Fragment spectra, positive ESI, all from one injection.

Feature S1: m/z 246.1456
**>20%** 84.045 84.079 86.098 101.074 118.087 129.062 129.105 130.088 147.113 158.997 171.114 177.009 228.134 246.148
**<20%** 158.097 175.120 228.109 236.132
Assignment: Precursor loses C2H5NO2 to 171.114. Low-mass fragments fit 147.113 C6H15N2O2+, 118.087 C5H12NO2+, 84.045 C4H6NO+. No formula scored well. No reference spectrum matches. RT 0.8 min.

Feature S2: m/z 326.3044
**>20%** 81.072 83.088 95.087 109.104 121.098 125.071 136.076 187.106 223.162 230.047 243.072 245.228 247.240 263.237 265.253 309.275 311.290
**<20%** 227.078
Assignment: Best ion formula, uncertain: C20H40NO2+. Some main peaks are unassigned, so the spectrum may be mixed. RT 0.8 min.

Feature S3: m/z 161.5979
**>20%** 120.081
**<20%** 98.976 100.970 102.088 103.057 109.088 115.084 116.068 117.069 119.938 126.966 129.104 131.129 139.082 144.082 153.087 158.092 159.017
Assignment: No formula scored well. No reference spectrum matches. RT 0.8 min.

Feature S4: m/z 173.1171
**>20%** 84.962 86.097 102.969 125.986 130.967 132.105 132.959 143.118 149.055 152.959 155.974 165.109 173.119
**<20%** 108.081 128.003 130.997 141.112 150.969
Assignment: Low-mass fragments fit 108.081 C7H10N+. No formula scored well. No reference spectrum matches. RT 0.8 min.

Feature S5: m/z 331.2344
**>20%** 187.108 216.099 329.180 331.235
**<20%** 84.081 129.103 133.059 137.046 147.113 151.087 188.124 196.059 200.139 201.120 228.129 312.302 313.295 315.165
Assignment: Best ion formula, uncertain: C15H31N4O4+. This spectrum alone may not be enough to confirm it. RT 0.8 min.

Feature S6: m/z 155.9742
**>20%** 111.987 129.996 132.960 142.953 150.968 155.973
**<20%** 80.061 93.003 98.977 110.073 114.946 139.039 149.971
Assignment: Likely inorganic or metal-containing ion. Confidence 0.80. RT 0.9 min.

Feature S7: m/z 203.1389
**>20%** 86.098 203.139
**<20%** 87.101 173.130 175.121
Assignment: Likely formula C9H18N2O3 ([M+H]+, ion C9H19N2O3+). This scan alone may not settle the call. Confidence 0.93. RT 0.9 min.
Structure candidates for C9H18N2O3 [M+H]+, most likely first: Ala-Ile, CCC(C)C(NC(=O)C(C)N)C(=O)O 0.22 | Ala-Leu, CC(C)CC(NC(=O)C(C)N)C(=O)O 0.04 | not listed 0.74
Peak formulas, by exact mass: 86.098: C5H12N+ (loss of C4H7NO3) | 203.139: C9H19N2O3+ (precursor)

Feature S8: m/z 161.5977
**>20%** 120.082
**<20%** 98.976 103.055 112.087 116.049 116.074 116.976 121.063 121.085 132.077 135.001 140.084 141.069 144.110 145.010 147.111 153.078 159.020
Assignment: No formula scored well. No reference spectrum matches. RT 0.9 min.

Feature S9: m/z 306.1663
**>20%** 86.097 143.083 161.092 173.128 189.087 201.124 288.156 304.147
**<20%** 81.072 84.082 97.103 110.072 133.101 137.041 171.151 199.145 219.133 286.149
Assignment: Best ion formula, uncertain: C12H24N3O6+. Confidence 0.59. RT 0.9 min.
Structure candidates for C12H23N3O6 [M+H]+, most likely first: Thr-Val-Ser, CC(C)C(NC(=O)C(N)C(C)O)C(=O)NC(CO)C(=O)O 0.14 | Ser-Leu-Ser, CC(C)CC(NC(=O)C(N)CO)C(=O)NC(CO)C(=O)O 0.08 | Leu-Ser-Ser, CC(C)CC(N)C(=O)NC(CO)C(=O)NC(CO)C(=O)O 0.06 | Ser-Ile-Ser, CCC(C)C(NC(=O)C(N)CO)C(=O)NC(CO)C(=O)O 0.06 | Ile-Ser-Ser, CCC(C)C(N)C(=O)NC(CO)C(=O)NC(CO)C(=O)O 0.03 | not listed 0.63
Peak formulas, by exact mass: 84.082: C5H10N+ | 86.097: C5H12N+ | 133.101: C10H13+ (loss of C2H11N3O6) | 161.092: C6H13N2O3+ (loss of C6H11NO3) | 173.128: C8H17N2O2+ (loss of C4H7NO4) | 189.087: C7H13N2O4+ (loss of C5H11NO2) | 199.145: C10H19N2O2+ (loss of C2H5NO4) | 201.124: C9H17N2O3+ (loss of C3H7NO3) | 288.156: C12H22N3O5+ (loss of H2O)

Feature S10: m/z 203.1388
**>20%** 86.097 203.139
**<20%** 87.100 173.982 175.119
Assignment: Likely formula C9H18N2O3 ([M+H]+, ion C9H19N2O3+). This scan alone may not settle the call. Confidence 0.93. RT 0.9 min.
Structure candidates for C9H18N2O3 [M+H]+, most likely first: Ala-Ile, CCC(C)C(NC(=O)C(C)N)C(=O)O 0.22 | Ala-Leu, CC(C)CC(NC(=O)C(C)N)C(=O)O 0.04 | not listed 0.74
Peak formulas, by exact mass: 86.097: C5H12N+ (loss of C4H7NO3) | 203.139: C9H19N2O3+ (precursor)

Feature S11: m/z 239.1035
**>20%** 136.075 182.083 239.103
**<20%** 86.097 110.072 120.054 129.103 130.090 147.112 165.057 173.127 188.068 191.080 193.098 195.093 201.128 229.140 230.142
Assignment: Tentatively Gly-Tyr, NCC(=O)NC(Cc1ccc(O)cc1)C(=O)O or a related isomer (C11H14N2O4, [M+H]+). Class: Carboxylic acids and derivatives. Confidence 0.58. RT 0.9 min.
Structure candidates for C11H14N2O4 [M+H]+, most likely first: Gly-Tyr, NCC(=O)NC(Cc1ccc(O)cc1)C(=O)O 0.58 | not listed 0.42
Peak formulas, by exact mass: 86.097: C5H12N+ (loss of C6H3NO4) | 136.075: C8H10NO+ (loss of C3H5NO3) | 193.098: C10H13N2O2+ (loss of CH2O2) | 239.103: C11H15N2O4+ (precursor)

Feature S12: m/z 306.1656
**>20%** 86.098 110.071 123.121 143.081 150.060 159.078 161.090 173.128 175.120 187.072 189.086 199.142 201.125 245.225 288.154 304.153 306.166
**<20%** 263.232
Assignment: Best ion formula, uncertain: C12H24N3O6+. This scan alone may not settle the call. RT 0.9 min.

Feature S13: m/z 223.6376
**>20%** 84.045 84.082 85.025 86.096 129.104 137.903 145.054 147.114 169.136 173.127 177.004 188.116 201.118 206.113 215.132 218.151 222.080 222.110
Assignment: No formula scored well. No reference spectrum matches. RT 0.9 min.

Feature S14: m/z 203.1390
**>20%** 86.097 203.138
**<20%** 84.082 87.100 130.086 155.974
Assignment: Likely formula C9H18N2O3 ([M+H]+, ion C9H19N2O3+). Class: Carboxylic acids and derivatives. This scan alone may not settle the call. Confidence 0.91. RT 0.9 min.
Peak formulas, by exact mass: 86.097: C5H12N+ (loss of C4H7NO3) | 203.138: C9H19N2O3+ (precursor)

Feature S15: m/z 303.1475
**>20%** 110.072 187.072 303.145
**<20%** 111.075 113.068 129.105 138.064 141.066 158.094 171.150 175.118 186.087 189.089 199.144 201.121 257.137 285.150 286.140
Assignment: Low-mass fragments fit 171.150 C9H19N2O+, 141.066 C6H9N2O2+. No formula scored well. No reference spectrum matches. RT 0.9 min.

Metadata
Source: Mus musculus
Instrument: maXis
Study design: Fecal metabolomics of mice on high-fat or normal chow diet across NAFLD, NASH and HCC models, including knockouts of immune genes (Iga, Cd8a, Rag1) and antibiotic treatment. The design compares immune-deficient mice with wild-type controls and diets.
Antibiotics: none
Method: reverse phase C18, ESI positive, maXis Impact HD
Extract: ethanol-water (9:1)
Strain: C57Bl/6
Genotype: wild type
Treatment: high-fat diet
Health: NASH, obesity, HCC
Material: feces
Time: 11 months
Project: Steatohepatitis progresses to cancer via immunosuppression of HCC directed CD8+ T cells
